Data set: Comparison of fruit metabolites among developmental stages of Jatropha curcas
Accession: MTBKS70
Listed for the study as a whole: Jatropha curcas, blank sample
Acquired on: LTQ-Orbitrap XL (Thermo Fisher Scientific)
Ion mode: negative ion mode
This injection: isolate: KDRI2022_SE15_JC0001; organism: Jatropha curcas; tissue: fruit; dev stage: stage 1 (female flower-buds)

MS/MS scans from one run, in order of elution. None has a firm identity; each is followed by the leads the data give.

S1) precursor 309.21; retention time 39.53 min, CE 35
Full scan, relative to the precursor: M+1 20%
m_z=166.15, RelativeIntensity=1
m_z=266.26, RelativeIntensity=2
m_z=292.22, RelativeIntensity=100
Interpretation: Best ion formula, uncertain: C18H29O4-. This scan alone may not settle the call.

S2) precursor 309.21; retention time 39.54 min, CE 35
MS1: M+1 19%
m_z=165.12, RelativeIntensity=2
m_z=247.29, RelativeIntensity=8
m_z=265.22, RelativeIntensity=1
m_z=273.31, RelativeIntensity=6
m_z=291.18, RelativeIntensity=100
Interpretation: Best ion formula, uncertain: C18H29O4-. This scan alone may not settle the call.

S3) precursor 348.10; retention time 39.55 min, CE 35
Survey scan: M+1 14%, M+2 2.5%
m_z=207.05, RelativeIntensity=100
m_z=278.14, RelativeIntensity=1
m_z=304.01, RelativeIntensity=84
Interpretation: [M-H]- of C16H19N3O4S; a weak lead is Ampicillin, CC1(C)SC2C(NC(=O)C(N)c3ccccc3)C(=O)N2C1C(=O)O or something close to it. This scan alone may not settle the call. Estimated probability 0.56.
Possible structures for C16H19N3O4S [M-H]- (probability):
Ampicillin, CC1(C)SC2C(NC(=O)C(N)c3ccccc3)C(=O)N2C1C(=O)O, p=0.56
CC1(C)SC2CN(NC(=O)Cc3ccccc3)C(=O)N2C1C(=O)O, p=0.06
Penicillin T, CC1(C)SC2C(NC(=O)Cc3ccc(N)cc3)C(=O)N2C1C(=O)O, p=0.06
cephradine, CC1=C(C(=O)O)N2C(=O)C(NC(=O)C(N)C3=CCC=CC3)C2SC1, p=0.04
other, p=0.28

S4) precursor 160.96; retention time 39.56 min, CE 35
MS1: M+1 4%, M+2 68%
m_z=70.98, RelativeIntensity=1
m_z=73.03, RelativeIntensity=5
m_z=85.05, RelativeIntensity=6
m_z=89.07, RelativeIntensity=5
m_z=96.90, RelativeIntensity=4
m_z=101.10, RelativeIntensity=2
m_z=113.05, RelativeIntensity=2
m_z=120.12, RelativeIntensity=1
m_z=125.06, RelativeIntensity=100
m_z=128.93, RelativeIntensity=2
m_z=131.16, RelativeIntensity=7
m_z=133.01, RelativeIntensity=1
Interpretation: Best ion formula, uncertain: C6H3Cl2O-. This scan alone may not settle the call.

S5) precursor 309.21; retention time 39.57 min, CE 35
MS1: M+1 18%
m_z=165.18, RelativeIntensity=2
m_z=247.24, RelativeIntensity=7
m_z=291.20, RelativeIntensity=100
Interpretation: Best ion formula, uncertain: C18H29O4-. This scan alone may not settle the call.

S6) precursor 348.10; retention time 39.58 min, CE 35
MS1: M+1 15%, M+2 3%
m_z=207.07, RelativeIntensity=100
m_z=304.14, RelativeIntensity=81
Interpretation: [M-H]- of C16H19N3O4S; a weak lead is Ampicillin, CC1(C)SC2C(NC(=O)C(N)c3ccccc3)C(=O)N2C1C(=O)O or something close to it. This scan alone may not settle the call. Estimated probability 0.56.
Possible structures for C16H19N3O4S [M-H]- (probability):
Ampicillin, CC1(C)SC2C(NC(=O)C(N)c3ccccc3)C(=O)N2C1C(=O)O, p=0.56
CC1(C)SC2CN(NC(=O)Cc3ccccc3)C(=O)N2C1C(=O)O, p=0.06
Penicillin T, CC1(C)SC2C(NC(=O)Cc3ccc(N)cc3)C(=O)N2C1C(=O)O, p=0.06
cephradine, CC1=C(C(=O)O)N2C(=O)C(NC(=O)C(N)C3=CCC=CC3)C2SC1, p=0.04
other, p=0.28

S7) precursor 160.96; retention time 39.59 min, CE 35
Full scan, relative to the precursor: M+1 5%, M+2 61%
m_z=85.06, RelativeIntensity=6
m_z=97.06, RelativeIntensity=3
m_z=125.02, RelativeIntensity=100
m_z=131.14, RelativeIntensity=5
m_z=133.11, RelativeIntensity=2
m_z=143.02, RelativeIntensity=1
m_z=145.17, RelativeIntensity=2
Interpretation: Best ion formula, uncertain: C6H3Cl2O-. This scan alone may not settle the call.

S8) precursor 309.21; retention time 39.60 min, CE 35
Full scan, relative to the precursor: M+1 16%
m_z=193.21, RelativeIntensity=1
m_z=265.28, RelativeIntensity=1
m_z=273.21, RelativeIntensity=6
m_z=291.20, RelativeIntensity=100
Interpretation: Best ion formula, uncertain: C18H29O4-. This scan alone may not settle the call.

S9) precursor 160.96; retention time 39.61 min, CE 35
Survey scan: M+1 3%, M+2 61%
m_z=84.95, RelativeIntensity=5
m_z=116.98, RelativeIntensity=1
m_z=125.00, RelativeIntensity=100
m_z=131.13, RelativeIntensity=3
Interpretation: Best ion formula, uncertain: C6H3Cl2O-. This scan alone may not settle the call.

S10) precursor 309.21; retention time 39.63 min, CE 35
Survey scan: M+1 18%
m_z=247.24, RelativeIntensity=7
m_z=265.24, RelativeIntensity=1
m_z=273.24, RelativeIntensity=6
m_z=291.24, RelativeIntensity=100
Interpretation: Best ion formula, uncertain: C18H29O4-. This scan alone may not settle the call.

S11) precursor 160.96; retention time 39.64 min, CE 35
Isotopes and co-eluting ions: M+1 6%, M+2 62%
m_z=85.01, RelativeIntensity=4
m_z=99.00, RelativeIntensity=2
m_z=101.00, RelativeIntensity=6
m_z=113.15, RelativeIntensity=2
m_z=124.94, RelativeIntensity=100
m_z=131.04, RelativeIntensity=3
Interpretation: Best ion formula, uncertain: C6H3Cl2O-. This scan alone may not settle the call.

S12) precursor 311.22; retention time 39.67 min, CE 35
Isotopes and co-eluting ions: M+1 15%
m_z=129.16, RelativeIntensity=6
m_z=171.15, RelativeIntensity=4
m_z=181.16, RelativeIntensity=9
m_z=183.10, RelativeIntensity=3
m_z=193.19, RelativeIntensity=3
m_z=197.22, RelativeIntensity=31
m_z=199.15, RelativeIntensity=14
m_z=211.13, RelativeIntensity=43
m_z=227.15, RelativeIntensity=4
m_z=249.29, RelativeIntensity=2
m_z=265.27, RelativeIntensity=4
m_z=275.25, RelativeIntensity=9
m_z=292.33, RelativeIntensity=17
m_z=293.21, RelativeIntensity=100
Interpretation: Likely formula C18H32O4 ([M-H]-, ion C18H31O4-).

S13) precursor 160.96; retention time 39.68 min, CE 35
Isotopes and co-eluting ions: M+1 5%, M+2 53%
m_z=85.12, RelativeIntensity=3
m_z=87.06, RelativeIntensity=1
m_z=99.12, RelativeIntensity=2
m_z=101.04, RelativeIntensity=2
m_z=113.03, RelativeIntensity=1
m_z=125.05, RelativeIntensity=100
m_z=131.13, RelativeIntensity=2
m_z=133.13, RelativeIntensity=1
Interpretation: Best ion formula, uncertain: C6H3Cl2O-. This scan alone may not settle the call.

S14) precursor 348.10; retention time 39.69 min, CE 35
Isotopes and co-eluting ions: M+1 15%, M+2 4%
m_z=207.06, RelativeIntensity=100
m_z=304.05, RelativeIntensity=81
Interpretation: [M-H]- of C16H19N3O4S; a weak lead is Ampicillin, CC1(C)SC2C(NC(=O)C(N)c3ccccc3)C(=O)N2C1C(=O)O or something close to it. This scan alone may not settle the call. Estimated probability 0.56.
Possible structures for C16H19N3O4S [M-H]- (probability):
Ampicillin, CC1(C)SC2C(NC(=O)C(N)c3ccccc3)C(=O)N2C1C(=O)O, p=0.56
CC1(C)SC2CN(NC(=O)Cc3ccccc3)C(=O)N2C1C(=O)O, p=0.06
Penicillin T, CC1(C)SC2C(NC(=O)Cc3ccc(N)cc3)C(=O)N2C1C(=O)O, p=0.06
cephradine, CC1=C(C(=O)O)N2C(=O)C(NC(=O)C(N)C3=CCC=CC3)C2SC1, p=0.04
other, p=0.28

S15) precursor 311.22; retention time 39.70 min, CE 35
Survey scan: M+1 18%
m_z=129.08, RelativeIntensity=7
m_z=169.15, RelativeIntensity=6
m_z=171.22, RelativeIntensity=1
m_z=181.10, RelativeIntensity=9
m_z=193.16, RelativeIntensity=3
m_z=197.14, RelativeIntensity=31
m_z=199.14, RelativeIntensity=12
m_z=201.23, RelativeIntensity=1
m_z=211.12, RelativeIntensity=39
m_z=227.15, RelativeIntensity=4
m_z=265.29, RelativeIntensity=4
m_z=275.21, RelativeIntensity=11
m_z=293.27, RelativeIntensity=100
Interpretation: Best ion formula, uncertain: C18H31O4-. This scan alone may not settle the call.

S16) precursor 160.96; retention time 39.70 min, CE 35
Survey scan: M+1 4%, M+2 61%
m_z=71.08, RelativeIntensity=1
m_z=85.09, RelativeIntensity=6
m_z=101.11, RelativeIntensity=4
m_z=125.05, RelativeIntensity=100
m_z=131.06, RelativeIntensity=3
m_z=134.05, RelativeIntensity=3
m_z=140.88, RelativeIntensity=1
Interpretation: Best ion formula, uncertain: C6H3Cl2O-. This scan alone may not settle the call.

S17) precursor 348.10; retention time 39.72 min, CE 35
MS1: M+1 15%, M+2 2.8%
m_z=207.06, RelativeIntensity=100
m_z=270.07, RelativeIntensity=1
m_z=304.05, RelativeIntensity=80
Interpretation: [M-H]- of C16H19N3O4S; a weak lead is Ampicillin, CC1(C)SC2C(NC(=O)C(N)c3ccccc3)C(=O)N2C1C(=O)O or something close to it. Estimated probability 0.64.
Possible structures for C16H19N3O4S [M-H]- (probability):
Ampicillin, CC1(C)SC2C(NC(=O)C(N)c3ccccc3)C(=O)N2C1C(=O)O, p=0.45
Penicillin T, CC1(C)SC2C(NC(=O)Cc3ccc(N)cc3)C(=O)N2C1C(=O)O, p=0.04
other, p=0.51

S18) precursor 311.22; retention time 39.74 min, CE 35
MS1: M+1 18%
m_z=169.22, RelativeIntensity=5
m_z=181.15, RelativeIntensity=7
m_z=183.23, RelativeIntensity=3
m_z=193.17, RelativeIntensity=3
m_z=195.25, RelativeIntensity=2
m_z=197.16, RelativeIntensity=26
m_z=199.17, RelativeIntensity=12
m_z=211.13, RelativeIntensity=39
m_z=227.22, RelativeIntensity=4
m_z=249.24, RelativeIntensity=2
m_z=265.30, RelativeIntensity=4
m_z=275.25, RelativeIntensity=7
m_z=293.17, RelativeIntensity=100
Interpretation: Best ion formula, uncertain: C18H31O4-. This scan alone may not settle the call.

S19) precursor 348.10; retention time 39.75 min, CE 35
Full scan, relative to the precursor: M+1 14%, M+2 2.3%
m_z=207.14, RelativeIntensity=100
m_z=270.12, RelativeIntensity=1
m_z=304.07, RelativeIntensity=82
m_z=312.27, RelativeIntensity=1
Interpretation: Best ion formula, uncertain: C16H18N3O4S-. This scan alone may not settle the call.

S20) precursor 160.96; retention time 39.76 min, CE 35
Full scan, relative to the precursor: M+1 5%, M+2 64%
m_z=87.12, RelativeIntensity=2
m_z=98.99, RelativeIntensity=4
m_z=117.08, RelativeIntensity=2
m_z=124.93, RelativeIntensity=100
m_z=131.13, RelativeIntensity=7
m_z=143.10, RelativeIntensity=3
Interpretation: Best ion formula, uncertain: C6H3Cl2O-. This scan alone may not settle the call.

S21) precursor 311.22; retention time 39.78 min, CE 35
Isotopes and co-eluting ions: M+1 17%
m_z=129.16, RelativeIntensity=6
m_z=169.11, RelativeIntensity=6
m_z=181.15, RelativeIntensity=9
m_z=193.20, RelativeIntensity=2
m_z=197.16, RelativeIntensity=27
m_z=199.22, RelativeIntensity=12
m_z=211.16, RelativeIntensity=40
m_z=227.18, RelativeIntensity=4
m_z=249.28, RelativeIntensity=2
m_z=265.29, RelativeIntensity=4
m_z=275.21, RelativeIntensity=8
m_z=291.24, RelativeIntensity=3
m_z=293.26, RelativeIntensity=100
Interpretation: Best ion formula, uncertain: C18H31O4-. This scan alone may not settle the call.

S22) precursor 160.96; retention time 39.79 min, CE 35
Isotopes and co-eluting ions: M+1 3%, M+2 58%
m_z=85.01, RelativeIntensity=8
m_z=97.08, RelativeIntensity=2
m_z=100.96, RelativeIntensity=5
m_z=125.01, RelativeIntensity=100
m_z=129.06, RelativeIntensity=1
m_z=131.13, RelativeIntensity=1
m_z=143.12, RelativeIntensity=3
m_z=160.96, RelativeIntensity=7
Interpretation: Best ion formula, uncertain: C6H3Cl2O-. This scan alone may not settle the call.

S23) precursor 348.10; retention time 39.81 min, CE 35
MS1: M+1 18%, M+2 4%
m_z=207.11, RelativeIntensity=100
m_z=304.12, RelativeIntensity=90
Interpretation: Best ion formula, uncertain: C16H18N3O4S-. This scan alone may not settle the call.

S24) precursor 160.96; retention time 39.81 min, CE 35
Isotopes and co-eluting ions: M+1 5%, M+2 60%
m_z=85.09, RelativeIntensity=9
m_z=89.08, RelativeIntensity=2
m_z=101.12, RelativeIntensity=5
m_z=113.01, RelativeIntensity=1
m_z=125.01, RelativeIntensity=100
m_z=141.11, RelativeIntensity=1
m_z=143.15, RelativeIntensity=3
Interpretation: Reads as inorganic or metal-containing ion. This scan alone may not settle the call. Estimated probability 0.78.

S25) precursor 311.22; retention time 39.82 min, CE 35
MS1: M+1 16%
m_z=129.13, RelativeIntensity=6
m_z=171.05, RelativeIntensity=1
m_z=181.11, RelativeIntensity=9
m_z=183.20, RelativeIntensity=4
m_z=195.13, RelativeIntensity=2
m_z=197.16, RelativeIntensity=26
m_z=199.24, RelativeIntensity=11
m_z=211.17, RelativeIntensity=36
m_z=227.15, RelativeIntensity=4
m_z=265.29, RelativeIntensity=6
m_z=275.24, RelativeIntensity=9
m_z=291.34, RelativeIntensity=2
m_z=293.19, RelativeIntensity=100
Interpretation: Best ion formula, uncertain: C18H31O4-. This scan alone may not settle the call.

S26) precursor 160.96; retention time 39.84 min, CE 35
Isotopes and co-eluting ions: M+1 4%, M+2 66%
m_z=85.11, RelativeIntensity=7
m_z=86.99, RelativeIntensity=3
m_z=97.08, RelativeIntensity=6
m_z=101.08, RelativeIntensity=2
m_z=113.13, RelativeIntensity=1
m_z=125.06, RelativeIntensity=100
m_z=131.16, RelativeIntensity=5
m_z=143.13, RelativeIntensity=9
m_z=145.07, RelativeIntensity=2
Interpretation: Best ion formula, uncertain: C6H3Cl2O-. This scan alone may not settle the call.

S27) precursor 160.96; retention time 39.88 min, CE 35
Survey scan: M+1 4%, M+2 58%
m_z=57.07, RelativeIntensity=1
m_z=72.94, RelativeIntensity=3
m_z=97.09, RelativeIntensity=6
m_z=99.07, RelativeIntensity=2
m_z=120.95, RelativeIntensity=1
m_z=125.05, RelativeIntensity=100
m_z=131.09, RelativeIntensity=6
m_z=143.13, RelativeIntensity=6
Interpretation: Best ion formula, uncertain: C6H3Cl2O-. This scan alone may not settle the call.

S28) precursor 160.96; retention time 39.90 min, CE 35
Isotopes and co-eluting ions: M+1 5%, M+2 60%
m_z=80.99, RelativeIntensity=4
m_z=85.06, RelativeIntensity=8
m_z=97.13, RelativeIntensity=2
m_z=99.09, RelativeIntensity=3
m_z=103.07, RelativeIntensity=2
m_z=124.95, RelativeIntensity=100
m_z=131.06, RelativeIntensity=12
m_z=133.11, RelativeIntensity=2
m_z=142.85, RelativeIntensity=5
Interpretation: Best ion formula, uncertain: C6H3Cl2O-. This scan alone may not settle the call.

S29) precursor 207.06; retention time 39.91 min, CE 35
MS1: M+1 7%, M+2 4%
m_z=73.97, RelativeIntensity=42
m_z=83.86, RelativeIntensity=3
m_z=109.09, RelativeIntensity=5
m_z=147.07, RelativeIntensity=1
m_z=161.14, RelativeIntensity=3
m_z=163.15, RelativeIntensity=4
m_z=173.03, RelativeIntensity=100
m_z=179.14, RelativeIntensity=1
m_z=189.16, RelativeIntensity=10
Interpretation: Best ion formula, uncertain: C10H11N2OS-. May be an in-source fragment.
